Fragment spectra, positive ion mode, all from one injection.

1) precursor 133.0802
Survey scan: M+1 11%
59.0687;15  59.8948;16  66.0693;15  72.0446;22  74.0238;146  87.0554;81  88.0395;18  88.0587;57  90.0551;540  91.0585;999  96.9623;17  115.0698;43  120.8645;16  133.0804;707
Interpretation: Ion formula C4H10N3O2+; adduct and structure open. The selected precursor is its M+1 isotope peak. RT 42 s. Collision energy 40.

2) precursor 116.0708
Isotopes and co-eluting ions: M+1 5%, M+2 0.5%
70.0653;999(C4H8N+ pyrrolinium (proline/pyrrolidine immonium))  74.0239;16  116.0708;179(C5H10NO2+ (precursor))
Interpretation: [M+H]+ of C5H9NO2, probably Proline, O=C(O)C1CCCN1. Confidence 0.78. RT 45 s. Collision energy 40.
Candidates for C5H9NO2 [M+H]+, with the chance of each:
  78% Proline, O=C(O)C1CCCN1
  22% other

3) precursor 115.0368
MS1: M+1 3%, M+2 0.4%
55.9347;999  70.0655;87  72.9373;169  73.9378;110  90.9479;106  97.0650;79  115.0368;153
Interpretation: Unknown. RT 46 s. Collision energy 40.

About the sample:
Species: Mus musculus
MS platform: Thermo Q Exactive HF hybrid Orbitrap
Time: 2 days
Treatment: room temperature control 23 C
Material: brown adipose tissue
Genotype: wild type
Method: positive mode, BEH C18
Project: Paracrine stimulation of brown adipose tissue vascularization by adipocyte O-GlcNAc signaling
